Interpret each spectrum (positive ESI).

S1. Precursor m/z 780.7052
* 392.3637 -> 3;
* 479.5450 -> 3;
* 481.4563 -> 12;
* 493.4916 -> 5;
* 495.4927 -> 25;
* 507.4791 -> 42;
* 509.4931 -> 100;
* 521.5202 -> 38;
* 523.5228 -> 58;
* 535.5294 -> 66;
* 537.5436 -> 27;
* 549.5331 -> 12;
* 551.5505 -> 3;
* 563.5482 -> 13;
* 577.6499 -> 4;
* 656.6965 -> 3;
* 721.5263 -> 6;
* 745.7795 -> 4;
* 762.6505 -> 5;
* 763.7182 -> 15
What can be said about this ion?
Ion formula probably C48H94NO6+. Retention time: 69.3 min.

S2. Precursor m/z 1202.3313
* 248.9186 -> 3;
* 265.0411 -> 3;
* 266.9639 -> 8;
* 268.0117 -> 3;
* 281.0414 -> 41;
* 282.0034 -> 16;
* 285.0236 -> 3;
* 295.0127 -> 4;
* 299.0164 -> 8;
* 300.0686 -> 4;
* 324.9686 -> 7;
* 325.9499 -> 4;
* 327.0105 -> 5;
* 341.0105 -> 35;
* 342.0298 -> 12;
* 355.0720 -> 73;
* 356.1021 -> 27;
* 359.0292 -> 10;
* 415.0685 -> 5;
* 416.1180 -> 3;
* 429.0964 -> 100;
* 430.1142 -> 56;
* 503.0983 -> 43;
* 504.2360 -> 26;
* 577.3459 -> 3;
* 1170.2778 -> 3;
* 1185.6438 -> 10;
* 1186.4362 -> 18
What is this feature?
Likely siloxane background ion. This scan alone may not settle the call. Confidence 0.93. Retention time: 69.5 min.

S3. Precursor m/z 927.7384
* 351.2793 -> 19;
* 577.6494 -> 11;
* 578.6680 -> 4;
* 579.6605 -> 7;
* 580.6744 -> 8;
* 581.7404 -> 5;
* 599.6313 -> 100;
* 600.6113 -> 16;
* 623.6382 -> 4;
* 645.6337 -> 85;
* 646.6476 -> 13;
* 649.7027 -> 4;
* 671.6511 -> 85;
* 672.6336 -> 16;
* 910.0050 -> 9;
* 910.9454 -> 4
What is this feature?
The ion is C59H100NaO6+. This scan alone may not settle the call. Retention time: 70.2 min.

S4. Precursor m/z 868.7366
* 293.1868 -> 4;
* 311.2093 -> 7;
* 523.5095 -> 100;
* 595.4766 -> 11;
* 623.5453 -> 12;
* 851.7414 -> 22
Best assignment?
Ion formula probably C55H98NO6+. This scan alone may not settle the call. Confidence 0.69. Retention time: 69.2 min.

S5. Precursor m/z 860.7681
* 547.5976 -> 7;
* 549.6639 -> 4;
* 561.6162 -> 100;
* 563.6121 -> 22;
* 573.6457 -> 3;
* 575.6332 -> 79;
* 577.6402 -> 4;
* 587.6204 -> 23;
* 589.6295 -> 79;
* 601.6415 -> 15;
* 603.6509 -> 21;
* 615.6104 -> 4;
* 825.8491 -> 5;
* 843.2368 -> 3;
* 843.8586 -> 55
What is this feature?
The ion is C54H102NO6+. This scan alone may not settle the call. Retention time: 70.2 min.

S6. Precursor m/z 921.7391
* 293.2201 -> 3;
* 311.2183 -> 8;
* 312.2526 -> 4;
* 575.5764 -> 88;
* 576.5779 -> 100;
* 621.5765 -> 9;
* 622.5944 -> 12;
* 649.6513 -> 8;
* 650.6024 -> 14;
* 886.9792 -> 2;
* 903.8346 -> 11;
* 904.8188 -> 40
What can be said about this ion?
Ion formula probably C54H102N2O7P+. Another ion of the same compound would help confirm this. Retention time: 69.4 min.

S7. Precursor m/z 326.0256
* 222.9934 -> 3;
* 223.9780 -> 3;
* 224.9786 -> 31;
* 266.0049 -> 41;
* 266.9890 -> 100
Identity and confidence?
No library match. Candidate ion formulas, none certain: C12H12N3O4S2+ (89% of fragment height). Top candidate: [M+H]+ of C12H11N3O4S2. Under C12H12N3O4S2+: main product ions: 266.9890 C10H7N2O3S2+, 266.0049 C10H8N3O2S2+, 224.9786 C8H5N2O2S2+. Neutral losses: C2H4O2 to 266.0049. Retention time: 68.9 min.

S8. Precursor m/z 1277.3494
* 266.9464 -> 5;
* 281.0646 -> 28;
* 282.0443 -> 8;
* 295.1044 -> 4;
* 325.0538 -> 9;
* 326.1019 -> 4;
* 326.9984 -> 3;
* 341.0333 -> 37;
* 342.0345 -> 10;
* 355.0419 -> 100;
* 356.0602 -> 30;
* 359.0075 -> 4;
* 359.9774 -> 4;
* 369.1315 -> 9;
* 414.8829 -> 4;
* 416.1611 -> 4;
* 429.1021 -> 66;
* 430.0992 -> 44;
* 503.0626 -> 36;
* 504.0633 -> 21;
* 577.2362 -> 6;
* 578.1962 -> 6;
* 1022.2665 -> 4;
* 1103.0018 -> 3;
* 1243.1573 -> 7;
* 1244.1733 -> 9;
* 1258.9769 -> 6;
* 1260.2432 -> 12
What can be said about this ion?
Likely siloxane background ion. This scan alone may not settle the call. Confidence 0.93. Retention time: 70.1 min.

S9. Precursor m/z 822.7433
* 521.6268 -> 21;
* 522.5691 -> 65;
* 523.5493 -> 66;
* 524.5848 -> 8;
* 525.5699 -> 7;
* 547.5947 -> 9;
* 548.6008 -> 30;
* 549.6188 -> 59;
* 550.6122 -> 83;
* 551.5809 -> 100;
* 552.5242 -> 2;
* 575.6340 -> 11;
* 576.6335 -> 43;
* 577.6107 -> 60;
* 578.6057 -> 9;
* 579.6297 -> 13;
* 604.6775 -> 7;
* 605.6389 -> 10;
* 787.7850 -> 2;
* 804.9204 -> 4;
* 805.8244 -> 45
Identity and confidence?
Ion formula probably C51H98NO6+. What was isolated is the M+2 isotope of that ion. Retention time: 69.7 min.

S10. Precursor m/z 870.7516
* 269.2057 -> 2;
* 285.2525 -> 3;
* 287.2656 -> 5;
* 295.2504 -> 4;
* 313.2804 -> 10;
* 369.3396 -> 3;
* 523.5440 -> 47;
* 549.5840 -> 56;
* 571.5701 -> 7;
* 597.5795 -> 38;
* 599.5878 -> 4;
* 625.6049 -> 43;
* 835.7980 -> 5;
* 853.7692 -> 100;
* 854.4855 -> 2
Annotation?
Ion formula probably C55H100NO6+. Retention time: 69.6 min.

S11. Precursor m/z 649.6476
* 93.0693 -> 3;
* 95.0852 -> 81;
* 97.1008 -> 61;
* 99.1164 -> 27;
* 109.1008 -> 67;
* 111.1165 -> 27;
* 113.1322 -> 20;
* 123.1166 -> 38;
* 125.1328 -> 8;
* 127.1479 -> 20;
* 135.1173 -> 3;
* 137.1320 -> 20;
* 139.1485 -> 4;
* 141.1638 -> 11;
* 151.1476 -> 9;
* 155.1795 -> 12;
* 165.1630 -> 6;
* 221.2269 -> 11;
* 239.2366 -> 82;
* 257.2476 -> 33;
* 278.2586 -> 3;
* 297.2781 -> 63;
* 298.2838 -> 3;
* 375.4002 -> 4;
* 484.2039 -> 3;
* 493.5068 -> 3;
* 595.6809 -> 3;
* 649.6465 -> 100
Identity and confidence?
Ion formula probably C43H85O3+. Another ion of the same compound would help confirm this. Confidence 0.69. Retention time: 69.4 min.
Peak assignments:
- 93.0693 C7H9+
- 95.0852 C7H11+
- 97.1008 C7H13+
- 99.1164 C7H15+
- 109.1008 C8H13+
- 111.1165 C8H15+
- 113.1322 C8H17+
- 123.1166 C9H15+
- 125.1328 C9H17+
- 127.1479 C9H19+
- 135.1173 C10H15+
- 137.1320 C10H17+
- 139.1485 C10H19+
- 141.1638 C10H21+
- 151.1476 C11H19+
- 155.1795 C11H23+
- 165.1630 C12H21+
- 221.2269 C16H29+
- 239.2366 C16H31O+
- 257.2476 C16H33O2+
- 297.2781 C19H37O2+
- 649.6465 precursor

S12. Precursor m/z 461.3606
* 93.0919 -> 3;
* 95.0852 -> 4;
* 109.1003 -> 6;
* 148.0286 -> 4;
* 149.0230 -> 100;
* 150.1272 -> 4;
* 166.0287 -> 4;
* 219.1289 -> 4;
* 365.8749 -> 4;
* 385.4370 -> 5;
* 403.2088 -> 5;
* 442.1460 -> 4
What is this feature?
C29H49O4+; most likely C29H48O4 as [M+H]+. No structure assigned. Likely class: Benzene and substituted derivatives. This scan alone may not settle the call. Confidence 0.74. Retention time: 69.1 min.
Peak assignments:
- 109.1003 C8H13+
- 149.0230 C8H5O3+
Structure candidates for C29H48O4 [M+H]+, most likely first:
- 1-O-decyl 2-O-undecyl benzene-1,2-dicarboxylate, CCCCCCCCCCCOC(=O)c1ccccc1C(=O)OCCCCCCCCCC 0.09
- 2-henicosoxycarbonylbenzoic acid, CCCCCCCCCCCCCCCCCCCCCOC(=O)c1ccccc1C(=O)O 0.05
- not listed 0.86

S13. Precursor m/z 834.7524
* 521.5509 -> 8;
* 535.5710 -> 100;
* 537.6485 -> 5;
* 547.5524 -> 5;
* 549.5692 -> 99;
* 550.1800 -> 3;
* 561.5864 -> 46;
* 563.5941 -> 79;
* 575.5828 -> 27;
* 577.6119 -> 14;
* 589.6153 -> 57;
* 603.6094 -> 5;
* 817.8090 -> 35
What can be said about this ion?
Ion formula probably C52H100NO6+. Retention time: 70.1 min.

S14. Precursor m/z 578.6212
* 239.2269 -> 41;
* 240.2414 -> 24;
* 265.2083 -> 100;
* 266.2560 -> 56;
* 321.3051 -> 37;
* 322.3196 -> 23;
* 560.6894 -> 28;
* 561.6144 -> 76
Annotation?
The ion is C39H80NO+. This scan alone may not settle the call. Retention time: 70.1 min.

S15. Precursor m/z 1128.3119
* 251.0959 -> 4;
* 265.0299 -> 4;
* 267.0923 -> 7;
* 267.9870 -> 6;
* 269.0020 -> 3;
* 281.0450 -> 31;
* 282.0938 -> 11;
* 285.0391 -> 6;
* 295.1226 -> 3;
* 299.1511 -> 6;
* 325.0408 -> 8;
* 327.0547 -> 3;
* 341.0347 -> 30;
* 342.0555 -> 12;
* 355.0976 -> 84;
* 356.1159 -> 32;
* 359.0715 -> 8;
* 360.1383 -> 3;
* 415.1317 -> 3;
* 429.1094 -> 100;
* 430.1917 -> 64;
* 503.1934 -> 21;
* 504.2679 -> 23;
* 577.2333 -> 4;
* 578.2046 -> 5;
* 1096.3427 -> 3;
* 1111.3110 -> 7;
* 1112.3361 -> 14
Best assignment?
Likely siloxane background ion. This scan alone may not settle the call. Confidence 0.93. Retention time: 69.0 min.

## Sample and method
Organism or sample type: Homo sapiens
Instrument: LTQ Orbitrap Velos
Study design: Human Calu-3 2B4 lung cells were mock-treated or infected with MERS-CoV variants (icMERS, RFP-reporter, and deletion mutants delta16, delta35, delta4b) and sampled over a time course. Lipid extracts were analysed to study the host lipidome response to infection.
Run details: time: 3 hours; material: Calu-3 2B4 cells; method: lipidomics, positive mode; treatment: MERS-CoV delta35 mutant infection
Title: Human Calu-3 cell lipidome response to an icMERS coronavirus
